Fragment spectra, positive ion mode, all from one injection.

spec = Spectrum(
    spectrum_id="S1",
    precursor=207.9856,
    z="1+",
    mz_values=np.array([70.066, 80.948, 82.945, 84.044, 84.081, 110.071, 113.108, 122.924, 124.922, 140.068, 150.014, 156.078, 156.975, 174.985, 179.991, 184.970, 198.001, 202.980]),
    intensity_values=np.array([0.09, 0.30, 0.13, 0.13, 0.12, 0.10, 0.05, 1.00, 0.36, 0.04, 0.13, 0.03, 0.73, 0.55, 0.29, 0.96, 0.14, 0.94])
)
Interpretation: Reads as inorganic or metal-containing ion. Retention 0.2 min.

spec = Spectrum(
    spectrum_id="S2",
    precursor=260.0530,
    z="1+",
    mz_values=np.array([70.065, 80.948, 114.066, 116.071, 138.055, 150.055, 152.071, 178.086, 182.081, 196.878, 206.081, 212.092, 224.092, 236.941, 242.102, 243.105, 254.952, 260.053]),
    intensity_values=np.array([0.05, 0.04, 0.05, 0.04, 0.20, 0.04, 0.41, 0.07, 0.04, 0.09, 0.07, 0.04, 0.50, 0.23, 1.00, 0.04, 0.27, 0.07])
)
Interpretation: Ion formula probably C6H15NO8P+. A better scan would help confirm this. Some main peaks are unassigned, so the spectrum may be mixed. Retention 0.3 min.

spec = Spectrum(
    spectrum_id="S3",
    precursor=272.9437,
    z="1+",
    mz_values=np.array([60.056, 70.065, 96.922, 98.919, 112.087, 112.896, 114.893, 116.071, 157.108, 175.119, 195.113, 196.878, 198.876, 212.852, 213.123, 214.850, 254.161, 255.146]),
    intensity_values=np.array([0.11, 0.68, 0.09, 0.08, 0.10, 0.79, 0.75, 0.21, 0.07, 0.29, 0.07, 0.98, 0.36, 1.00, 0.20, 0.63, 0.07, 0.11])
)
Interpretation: Reads as inorganic or metal-containing ion. A better scan would help confirm this. Retention 0.3 min.

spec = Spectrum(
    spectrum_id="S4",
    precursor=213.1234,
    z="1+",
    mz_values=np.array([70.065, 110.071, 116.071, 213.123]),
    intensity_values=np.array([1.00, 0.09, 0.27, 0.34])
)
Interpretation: [M+H]+ of C10H16N2O3; probably Pro-Pro, O=C(O)C1CCCN1C(=O)C1CCCN1 or a near isomer. Retention 0.3 min.
Annotated peaks: 70.065 C4H8N+ | 116.071 C5H10NO2+ loss of C5H7NO | 213.123 C10H17N2O3+ precursor
Candidates for C10H16N2O3 [M+H]+, with the chance of each: Pro-Pro, O=C(O)C1CCCN1C(=O)C1CCCN1 77% | none of these 23%

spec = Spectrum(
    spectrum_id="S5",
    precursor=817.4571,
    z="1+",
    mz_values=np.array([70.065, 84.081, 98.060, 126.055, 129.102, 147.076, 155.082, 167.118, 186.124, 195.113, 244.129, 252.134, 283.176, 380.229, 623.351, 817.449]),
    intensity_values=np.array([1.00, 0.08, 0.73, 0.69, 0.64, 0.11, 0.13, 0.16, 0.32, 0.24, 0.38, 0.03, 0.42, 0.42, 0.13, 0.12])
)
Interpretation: Likely formula C38H60N10O10 ([M+H]+, ion C38H61N10O10+). Retention 0.5 min.
Annotated peaks: 70.065 C4H8N+ | 84.081 C5H10N+ | 98.060 C5H8NO+ | 126.055 C6H8NO2+ | 129.102 C6H13N2O+ | 147.076 C5H11N2O3+ | 155.082 C7H11N2O2+ | 167.118 C9H15N2O+ | 186.124 C8H16N3O2+ | 195.113 C10H15N2O2+ | 244.129 C10H18N3O4+ | 817.449 C38H61N10O10+ precursor

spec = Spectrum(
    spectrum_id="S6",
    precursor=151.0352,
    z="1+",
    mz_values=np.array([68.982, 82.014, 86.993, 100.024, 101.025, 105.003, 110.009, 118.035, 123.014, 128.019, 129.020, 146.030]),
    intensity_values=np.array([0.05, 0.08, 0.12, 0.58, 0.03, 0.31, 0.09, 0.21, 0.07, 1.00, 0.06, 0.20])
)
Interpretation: Probably not a sample metabolite as such: magnesium adduct ion, MgC5H7N2O2+. Retention 0.2 min.

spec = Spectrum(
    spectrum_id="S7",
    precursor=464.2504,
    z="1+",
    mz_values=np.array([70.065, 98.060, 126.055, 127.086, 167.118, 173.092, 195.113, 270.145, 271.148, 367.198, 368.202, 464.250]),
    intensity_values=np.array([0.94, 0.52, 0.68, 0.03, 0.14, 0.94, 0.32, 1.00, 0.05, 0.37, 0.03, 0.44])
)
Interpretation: Tentatively O=C(O)CNC(=O)C1CCCN1C(=O)C1CCCN1C(=O)C1CCCN1C(=O)C1CCCN1 or a related isomer (C22H33N5O6, [M+H]+). Retention 0.4 min.
Annotated peaks: 70.065 C4H8N+ | 98.060 C5H8NO+ | 126.055 C6H8NO2+ | 167.118 C9H15N2O+ | 173.092 C7H13N2O3+ | 195.113 C10H15N2O2+ | 270.145 C12H20N3O4+ | 367.198 C17H27N4O5+ loss of C5H7NO | 464.250 C22H34N5O6+ precursor
Candidates for C22H33N5O6 [M+H]+, with the chance of each: O=C(O)CNC(=O)C1CCCN1C(=O)C1CCCN1C(=O)C1CCCN1C(=O)C1CCCN1 67% | none of these 33%

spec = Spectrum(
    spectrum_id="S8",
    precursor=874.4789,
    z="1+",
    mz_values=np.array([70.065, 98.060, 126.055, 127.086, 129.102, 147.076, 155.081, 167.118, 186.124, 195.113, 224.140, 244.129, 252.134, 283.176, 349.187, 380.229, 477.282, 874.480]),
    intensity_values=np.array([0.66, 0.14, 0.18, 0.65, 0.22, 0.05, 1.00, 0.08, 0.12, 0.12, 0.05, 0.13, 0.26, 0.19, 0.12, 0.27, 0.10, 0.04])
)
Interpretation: Likely formula C40H63N11O11 ([M+H]+, ion C40H64N11O11+). Class: Polypeptides. Retention 0.5 min.
Annotated peaks: 70.065 C4H8N+ | 98.060 C5H8NO+ | 126.055 C6H8NO2+ | 127.086 C6H11N2O+ | 129.102 C6H13N2O+ | 147.076 C5H11N2O3+ | 155.081 C7H11N2O2+ | 167.118 C9H15N2O+ | 186.124 C8H16N3O2+ | 195.113 C10H15N2O2+ | 224.140 C11H18N3O2+ | 244.129 C10H18N3O4+ | 252.134 C12H18N3O3+ | 874.480 C40H64N11O11+ precursor
Candidates for C40H63N11O11 [M+H]+, with the chance of each: NCCCCC(NC(=O)CNC(=O)C1CCCN1C(=O)C1CCCN1C(=O)C1CCCN1C(=O)C1CCCN1C(=O)CN)C(=O)N1CCCC1C(=O)NC(CCC(N)=O)C(=O)O (in silico) 14% | none of these 86%

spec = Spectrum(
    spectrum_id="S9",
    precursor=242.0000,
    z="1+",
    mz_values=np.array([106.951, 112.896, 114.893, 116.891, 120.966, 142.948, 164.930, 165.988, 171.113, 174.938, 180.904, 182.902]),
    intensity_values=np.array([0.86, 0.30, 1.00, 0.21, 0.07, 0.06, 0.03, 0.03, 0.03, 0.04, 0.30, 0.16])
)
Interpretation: Reads as inorganic or metal-containing ion. Retention 0.2 min.

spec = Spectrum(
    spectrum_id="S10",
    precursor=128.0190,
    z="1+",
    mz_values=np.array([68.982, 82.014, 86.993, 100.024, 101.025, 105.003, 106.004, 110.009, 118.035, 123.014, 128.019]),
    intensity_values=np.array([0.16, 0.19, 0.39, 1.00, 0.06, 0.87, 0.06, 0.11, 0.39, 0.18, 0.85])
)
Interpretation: Probably not a sample metabolite as such: magnesium adduct ion, MgC3H6NO3+. Retention 0.2 min.

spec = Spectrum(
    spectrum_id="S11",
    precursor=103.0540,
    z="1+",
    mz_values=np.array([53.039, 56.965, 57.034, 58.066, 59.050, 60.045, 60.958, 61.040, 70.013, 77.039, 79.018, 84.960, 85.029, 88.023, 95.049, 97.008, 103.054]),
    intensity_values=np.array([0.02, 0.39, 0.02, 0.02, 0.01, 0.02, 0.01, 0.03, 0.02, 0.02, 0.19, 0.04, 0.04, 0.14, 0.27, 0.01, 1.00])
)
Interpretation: Ion formula probably C8H7+. This ion alone may not settle the call. Retention 0.5 min.

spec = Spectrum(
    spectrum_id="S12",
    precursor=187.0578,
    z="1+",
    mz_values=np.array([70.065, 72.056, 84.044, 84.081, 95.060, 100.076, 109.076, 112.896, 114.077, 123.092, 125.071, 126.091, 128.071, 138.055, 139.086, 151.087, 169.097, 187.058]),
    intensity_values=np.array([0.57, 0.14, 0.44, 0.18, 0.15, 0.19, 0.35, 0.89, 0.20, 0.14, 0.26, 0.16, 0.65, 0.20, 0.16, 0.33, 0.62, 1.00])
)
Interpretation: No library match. Formula: undetermined. By mass alone: 95.060 C5H7N2+, 84.044 C4H6NO+. Retention 0.3 min.

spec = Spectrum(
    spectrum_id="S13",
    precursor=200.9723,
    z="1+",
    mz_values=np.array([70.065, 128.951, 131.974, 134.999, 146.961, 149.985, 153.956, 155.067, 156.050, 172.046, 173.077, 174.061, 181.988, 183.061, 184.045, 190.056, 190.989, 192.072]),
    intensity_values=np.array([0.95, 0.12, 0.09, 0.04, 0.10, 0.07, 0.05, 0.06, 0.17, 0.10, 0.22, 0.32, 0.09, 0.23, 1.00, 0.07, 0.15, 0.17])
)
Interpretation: Probably not a sample metabolite as such: iron adduct ion, FeC5H7NO4+. A better scan would help confirm this. Retention 0.2 min.

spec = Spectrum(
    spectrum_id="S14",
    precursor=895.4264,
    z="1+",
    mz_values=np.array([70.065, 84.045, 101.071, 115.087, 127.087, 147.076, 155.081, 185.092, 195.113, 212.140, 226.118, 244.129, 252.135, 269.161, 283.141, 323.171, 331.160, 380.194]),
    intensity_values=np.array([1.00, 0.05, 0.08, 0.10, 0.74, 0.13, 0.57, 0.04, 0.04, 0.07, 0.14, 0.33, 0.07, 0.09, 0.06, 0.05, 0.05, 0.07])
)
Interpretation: Ion formula probably C37H59N12O14+. Retention 0.4 min.
Annotated peaks: 70.065 C4H8N+ | 84.045 C4H6NO+ | 101.071 C4H9N2O+ | 115.087 C5H11N2O+ | 127.087 C6H11N2O+ | 147.076 C5H11N2O3+ | 155.081 C7H11N2O2+ | 185.092 C8H13N2O3+ | 195.113 C10H15N2O2+ | 212.140 C10H18N3O2+ | 226.118 C10H16N3O3+ | 244.129 C10H18N3O4+ | 252.135 C12H18N3O3+ | 269.161 C12H21N4O3+

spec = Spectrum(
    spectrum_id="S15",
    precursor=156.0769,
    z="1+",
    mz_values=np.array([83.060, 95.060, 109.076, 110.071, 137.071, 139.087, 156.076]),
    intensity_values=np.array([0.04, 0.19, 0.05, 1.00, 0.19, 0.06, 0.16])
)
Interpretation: Likely histidine, NC(Cc1c[nH]cn1)C(=O)O (C6H9N3O2, [M+H]+). Retention 0.3 min.
Annotated peaks: 83.060 C4H7N2+ loss of C2H3NO2 | 95.060 C5H7N2+ loss of CH3NO2 | 110.071 C5H8N3+ histidine immonium | 156.076 C6H10N3O2+ precursor
Candidates for C6H9N3O2 [M+H]+, with the chance of each: histidine, NC(Cc1c[nH]cn1)C(=O)O 83% | none of these 17%

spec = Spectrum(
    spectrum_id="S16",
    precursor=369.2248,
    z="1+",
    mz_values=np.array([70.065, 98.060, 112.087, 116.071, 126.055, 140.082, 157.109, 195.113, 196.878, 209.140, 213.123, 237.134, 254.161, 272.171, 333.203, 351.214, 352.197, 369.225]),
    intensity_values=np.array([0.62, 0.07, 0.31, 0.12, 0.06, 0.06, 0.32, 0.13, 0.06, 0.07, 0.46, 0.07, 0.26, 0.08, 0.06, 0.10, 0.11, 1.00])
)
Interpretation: [M+H]+ of C16H28N6O4; probably H-arg-pro-pro-oh sulfate salt, NC(N)=NCCCC(N)C(=O)N1CCCC1C(=O)N1CCCC1C(=O)O or a near isomer. Retention 0.3 min.
Annotated peaks: 70.065 C4H8N+ | 98.060 C5H8NO+ | 112.087 C5H10N3+ | 116.071 C5H10NO2+ | 126.055 C6H8NO2+ | 140.082 C6H10N3O+ | 157.109 C6H13N4O+ | 195.113 C10H15N2O2+ | 209.140 C10H17N4O+ | 213.123 C10H17N2O3+ | 237.134 C11H17N4O2+ | 254.161 C11H20N5O2+ | 272.171 C11H22N5O3+ loss of C5H7NO | 333.203 C16H25N6O2+ loss of 2 H2O | 351.214 C16H27N6O3+ loss of H2O | 352.197 C16H26N5O4+ loss of NH3 | 369.225 C16H29N6O4+ precursor
Candidates for C16H28N6O4 [M+H]+, with the chance of each: H-arg-pro-pro-oh sulfate salt, NC(N)=NCCCC(N)C(=O)N1CCCC1C(=O)N1CCCC1C(=O)O 76% | none of these 24%

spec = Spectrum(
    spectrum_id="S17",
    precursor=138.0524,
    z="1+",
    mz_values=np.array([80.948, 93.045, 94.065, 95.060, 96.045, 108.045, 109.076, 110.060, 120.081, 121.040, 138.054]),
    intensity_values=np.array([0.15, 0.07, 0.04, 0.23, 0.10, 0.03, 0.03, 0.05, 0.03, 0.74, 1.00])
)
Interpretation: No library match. Formula: undetermined. By mass alone: 96.045 C5H6NO+, 93.045 C5H5N2+. Retention 0.3 min.

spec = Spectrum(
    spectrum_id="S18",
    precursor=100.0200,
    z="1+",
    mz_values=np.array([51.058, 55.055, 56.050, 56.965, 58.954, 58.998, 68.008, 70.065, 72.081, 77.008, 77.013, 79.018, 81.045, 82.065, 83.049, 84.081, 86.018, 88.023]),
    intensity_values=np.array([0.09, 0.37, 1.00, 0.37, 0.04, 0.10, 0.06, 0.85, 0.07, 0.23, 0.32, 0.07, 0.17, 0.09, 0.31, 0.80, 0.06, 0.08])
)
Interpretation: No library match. Formula: undetermined. Retention 0.2 min.

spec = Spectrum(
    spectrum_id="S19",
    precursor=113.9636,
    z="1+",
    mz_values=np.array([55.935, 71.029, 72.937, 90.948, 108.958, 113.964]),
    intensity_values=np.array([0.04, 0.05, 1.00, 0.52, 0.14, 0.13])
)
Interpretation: Probably not a sample metabolite as such: iron adduct ion, FeC2H4NO+. Retention 0.5 min.

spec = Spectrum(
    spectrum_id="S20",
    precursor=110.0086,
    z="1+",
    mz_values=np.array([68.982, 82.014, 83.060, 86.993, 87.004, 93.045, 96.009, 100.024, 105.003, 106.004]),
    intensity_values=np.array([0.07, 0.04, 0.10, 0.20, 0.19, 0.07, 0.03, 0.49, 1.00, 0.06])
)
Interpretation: Probably not a sample metabolite as such: magnesium adduct ion, MgC3H4NO2+. Retention 0.2 min.

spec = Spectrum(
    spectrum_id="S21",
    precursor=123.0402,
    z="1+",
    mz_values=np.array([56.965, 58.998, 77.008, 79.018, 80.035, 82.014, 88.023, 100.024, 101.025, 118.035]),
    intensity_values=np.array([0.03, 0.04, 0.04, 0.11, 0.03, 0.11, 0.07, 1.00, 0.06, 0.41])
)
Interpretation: Probably not a sample metabolite as such: magnesium adduct ion, MgC4H7N2O+. Retention 0.2 min.

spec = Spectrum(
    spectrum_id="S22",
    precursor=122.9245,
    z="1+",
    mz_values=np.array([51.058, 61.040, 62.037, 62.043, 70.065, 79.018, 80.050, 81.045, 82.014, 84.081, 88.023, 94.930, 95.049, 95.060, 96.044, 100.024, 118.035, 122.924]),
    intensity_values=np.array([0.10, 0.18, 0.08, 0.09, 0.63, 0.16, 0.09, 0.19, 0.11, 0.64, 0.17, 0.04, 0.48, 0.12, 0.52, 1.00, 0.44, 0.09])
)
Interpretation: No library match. Formula: undetermined. Retention 0.3 min.

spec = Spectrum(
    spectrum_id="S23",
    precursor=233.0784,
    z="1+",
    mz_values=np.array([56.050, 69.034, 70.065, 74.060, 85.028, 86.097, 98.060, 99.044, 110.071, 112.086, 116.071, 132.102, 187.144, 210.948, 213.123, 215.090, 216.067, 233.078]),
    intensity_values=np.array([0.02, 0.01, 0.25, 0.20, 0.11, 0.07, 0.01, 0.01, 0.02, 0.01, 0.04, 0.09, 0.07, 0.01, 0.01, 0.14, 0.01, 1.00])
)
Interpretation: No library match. Formula: undetermined. By mass alone: 116.071 C5H10NO2+, 110.071 C5H8N3+, 86.097 C5H12N+, 85.028 C4H5O2+, 74.060 C3H8NO+, 70.065 C4H8N+, 56.050 C3H6N+. Retention 0.5 min.

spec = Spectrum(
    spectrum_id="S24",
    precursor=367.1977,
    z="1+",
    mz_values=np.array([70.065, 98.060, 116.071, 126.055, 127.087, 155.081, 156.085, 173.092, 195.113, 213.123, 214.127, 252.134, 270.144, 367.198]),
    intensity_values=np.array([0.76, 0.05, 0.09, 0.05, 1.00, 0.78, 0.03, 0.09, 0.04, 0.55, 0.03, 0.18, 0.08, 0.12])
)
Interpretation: Tentatively NCC(=O)N1CCCC1C(=O)N1CCCC1C(=O)N1CCCC1C(=O)O or a related isomer (C17H26N4O5, [M+H]+). Retention 0.4 min.
Annotated peaks: 70.065 C4H8N+ | 98.060 C5H8NO+ | 116.071 C5H10NO2+ | 126.055 C6H8NO2+ | 127.087 C6H11N2O+ | 155.081 C7H11N2O2+ | 173.092 C7H13N2O3+ | 213.123 C10H17N2O3+ | 252.134 C12H18N3O3+ | 270.144 C12H20N3O4+ loss of C5H7NO | 367.198 C17H27N4O5+ precursor
Candidates for C17H26N4O5 [M+H]+, with the chance of each: NCC(=O)N1CCCC1C(=O)N1CCCC1C(=O)N1CCCC1C(=O)O 65% | none of these 35%

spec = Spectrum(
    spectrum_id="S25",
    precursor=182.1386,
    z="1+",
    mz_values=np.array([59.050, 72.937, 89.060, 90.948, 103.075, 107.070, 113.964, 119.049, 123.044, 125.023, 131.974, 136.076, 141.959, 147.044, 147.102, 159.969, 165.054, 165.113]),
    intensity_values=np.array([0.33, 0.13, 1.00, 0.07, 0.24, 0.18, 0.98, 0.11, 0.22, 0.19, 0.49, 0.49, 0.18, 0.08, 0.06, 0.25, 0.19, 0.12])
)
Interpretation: Likely formula C7H16O4 ([M+NH4]+, ion C7H20NO4+). Some main peaks are unassigned, so the spectrum may be mixed. Retention 0.5 min.

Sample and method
Species: Homo sapiens
Mass spectrometer: Q Exactive
Preparation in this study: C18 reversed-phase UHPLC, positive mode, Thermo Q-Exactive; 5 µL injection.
Time: 19:00
Method: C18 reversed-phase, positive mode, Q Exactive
Data set: SEED - - part 1 Jan 2018
